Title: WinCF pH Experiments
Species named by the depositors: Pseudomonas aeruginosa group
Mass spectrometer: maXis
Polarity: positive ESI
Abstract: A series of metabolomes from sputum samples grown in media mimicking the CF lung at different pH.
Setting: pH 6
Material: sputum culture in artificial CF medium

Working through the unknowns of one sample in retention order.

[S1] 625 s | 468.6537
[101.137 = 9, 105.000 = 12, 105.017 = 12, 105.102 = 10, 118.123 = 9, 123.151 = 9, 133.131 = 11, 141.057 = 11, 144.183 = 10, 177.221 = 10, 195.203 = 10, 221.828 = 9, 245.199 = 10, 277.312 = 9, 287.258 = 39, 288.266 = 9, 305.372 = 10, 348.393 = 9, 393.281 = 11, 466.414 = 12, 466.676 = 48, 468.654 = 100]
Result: By mass alone: 118.123 C6H16NO+, 105.102 C4H13N2O+.

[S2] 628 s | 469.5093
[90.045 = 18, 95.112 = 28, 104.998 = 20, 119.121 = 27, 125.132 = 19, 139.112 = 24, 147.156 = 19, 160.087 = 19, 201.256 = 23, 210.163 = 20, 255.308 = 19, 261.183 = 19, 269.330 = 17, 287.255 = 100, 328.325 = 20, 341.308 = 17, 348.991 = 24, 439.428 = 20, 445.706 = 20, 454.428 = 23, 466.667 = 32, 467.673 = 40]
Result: By mass alone: 139.112 C9H15O+, 125.132 C9H17+.

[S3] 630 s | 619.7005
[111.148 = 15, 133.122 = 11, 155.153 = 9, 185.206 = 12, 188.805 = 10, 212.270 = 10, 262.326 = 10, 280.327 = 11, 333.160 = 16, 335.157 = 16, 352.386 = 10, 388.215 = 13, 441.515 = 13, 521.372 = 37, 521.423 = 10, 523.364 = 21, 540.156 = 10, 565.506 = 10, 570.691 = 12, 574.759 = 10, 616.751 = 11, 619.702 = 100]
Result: By mass alone: 133.122 C7H17O2+.

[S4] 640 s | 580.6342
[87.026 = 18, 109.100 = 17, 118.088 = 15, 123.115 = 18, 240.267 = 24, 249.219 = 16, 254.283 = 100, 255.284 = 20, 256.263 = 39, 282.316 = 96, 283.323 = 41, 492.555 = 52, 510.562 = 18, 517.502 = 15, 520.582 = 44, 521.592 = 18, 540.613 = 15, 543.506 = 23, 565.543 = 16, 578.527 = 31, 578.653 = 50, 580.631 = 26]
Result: By mass alone: 109.100 C8H13+.

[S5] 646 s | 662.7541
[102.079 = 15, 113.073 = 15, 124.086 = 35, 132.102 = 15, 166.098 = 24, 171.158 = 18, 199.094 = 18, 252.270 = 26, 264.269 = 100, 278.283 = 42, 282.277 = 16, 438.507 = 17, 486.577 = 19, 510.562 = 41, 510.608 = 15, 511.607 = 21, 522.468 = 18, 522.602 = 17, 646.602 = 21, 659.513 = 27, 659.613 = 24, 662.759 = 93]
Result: By mass alone: 132.102 C6H14NO2+, 124.086 C6H10N3+.

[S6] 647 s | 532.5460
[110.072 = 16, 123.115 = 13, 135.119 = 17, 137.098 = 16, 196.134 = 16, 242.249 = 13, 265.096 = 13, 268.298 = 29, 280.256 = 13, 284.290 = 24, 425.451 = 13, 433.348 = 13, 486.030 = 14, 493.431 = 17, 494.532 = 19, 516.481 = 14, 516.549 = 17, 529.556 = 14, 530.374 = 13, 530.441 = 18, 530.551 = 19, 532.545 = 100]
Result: Tentative composition C36H70NO+. Some main peaks are unassigned, so the spectrum may be mixed.

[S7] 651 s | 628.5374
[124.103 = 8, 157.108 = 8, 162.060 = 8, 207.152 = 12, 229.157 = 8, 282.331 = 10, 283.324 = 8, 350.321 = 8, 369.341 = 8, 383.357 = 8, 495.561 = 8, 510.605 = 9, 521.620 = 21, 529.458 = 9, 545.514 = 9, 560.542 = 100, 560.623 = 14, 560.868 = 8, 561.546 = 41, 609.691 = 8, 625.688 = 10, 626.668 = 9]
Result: No annotation.

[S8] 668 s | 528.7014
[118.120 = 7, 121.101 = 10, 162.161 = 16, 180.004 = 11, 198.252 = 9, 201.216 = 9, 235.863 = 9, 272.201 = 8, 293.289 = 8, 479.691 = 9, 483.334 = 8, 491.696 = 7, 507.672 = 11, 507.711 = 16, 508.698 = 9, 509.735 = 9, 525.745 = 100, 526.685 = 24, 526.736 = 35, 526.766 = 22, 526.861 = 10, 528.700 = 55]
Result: By mass alone: 162.161 C7H20N3O+, 121.101 C9H13+.

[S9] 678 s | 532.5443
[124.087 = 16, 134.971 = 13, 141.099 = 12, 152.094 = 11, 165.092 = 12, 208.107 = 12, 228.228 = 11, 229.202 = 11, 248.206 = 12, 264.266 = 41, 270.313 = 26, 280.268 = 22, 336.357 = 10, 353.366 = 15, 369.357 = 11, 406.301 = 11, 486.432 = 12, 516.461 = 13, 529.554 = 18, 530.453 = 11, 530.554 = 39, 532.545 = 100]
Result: Tentative composition C36H70NO+. A better scan would help confirm this. Some main peaks are unassigned, so the spectrum may be mixed.

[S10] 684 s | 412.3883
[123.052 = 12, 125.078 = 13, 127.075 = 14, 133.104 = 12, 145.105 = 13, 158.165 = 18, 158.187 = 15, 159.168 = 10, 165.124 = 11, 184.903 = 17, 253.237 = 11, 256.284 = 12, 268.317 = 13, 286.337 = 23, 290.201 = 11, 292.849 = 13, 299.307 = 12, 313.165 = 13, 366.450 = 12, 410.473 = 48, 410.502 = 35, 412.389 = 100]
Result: By mass alone: 158.165 C8H20N3+.

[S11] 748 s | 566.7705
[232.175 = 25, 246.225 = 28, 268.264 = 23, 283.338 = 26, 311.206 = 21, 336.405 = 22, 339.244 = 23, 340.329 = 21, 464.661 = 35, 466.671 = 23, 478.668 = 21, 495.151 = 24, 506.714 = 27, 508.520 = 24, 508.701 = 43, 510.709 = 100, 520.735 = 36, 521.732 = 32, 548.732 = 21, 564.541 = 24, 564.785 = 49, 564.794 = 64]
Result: Losses from the precursor: C4H8 to 510.709.

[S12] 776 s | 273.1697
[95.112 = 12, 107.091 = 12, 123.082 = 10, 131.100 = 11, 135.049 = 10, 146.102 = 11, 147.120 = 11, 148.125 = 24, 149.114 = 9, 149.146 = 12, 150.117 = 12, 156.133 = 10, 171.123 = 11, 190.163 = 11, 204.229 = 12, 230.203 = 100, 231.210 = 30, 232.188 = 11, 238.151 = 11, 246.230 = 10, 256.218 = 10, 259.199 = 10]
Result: By mass alone: 171.123 C7H15N4O+.

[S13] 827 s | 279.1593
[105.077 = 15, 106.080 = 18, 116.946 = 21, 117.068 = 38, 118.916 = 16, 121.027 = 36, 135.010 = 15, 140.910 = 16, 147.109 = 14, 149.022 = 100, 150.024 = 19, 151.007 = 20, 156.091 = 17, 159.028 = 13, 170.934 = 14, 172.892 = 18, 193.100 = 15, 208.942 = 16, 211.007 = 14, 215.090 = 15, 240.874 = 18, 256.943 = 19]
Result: Ion C16H23O4+, likely [M+H]+ of C16H22O4; structure open. Some main peaks are unassigned, so the spectrum may be mixed.
